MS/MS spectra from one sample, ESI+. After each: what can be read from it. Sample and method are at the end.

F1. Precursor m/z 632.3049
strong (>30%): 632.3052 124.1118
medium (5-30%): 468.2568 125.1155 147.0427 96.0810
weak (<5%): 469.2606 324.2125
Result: Fragments with one fitting formula: 124.1118 C8H14N+, 96.0810 C6H10N+. Candidate ion formulas, none certain: C33H46NO11+ (87% of fragment height). Retention 209 s.

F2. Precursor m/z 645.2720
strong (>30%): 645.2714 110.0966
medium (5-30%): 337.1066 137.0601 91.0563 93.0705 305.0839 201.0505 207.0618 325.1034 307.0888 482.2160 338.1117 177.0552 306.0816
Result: Fragments with one fitting formula: 110.0966 C7H12N+, 93.0705 C7H9+. Retention 180 s.

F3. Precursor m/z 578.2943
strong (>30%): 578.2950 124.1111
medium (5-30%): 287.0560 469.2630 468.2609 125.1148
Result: Candidate ion formulas, none certain: C30H44NO10+ (87% of fragment height). Retention 190 s.

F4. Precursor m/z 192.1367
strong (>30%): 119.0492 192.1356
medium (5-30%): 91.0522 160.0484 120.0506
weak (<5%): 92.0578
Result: Ion formula probably C12H18NO+. Class: Benzene and substituted derivatives. A better scan would help confirm this. Estimated probability 0.87. Retention 247 s.
Peak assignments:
  119.0492: C8H7O+ (loss of C4H11N)

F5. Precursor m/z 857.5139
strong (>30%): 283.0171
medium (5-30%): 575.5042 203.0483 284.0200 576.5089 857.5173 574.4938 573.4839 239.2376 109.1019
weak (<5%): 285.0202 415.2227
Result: Probably PI 34:2, C43H79O13P, as [M+Na]+. Estimated probability 0.72. Retention 408 s.
Peak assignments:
  857.5173: precursor
  239.2376: C16H31O+
  109.1019: C8H13+

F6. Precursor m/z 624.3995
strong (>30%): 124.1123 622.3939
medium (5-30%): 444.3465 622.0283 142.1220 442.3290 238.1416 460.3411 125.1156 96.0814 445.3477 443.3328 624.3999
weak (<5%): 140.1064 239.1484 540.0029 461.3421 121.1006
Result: Fragments with one fitting formula: 124.1123 C8H14N+, 96.0814 C6H10N+. Retention 226 s.

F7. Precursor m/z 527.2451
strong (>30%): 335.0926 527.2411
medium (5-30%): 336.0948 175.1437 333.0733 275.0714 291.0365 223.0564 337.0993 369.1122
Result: Ion formula probably C24H40NaO11+. Estimated probability 0.54. Retention 167 s.
Peak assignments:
  527.2411: precursor
  335.0926: C11H20NaO10+
  291.0365: C10H11O10+
  223.0564: C9H12NaO5+

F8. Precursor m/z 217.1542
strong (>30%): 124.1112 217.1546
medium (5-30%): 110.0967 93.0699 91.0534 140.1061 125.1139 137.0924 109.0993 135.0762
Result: Candidate ion formulas, none certain: C10H21N2O3+ (84% of fragment height). If right, neutral C10H20N2O3, [M+H]+. If C10H21N2O3+: peaks explained: 140.1061 C8H14NO+, 137.0924 C4H13N2O3+, 135.0762 C4H11N2O3+, 124.1112 C8H14N+, 110.0967 C7H12N+, 93.0699 C7H9+, 91.0534 C7H7+. Retention 170 s.

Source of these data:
Organism: Capsicum annuum
Instrument: maXis
Preparation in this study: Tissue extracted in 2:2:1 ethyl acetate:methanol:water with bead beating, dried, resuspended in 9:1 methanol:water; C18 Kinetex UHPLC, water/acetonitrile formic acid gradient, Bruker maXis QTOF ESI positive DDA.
Material: stem
Method: maXis QTOF, C18, positive mode
Data set: 3D Nightshade MaXis
Keywords: Plant, Metabolomics, Untargeted Metabolomics, Nightshade
MassIVE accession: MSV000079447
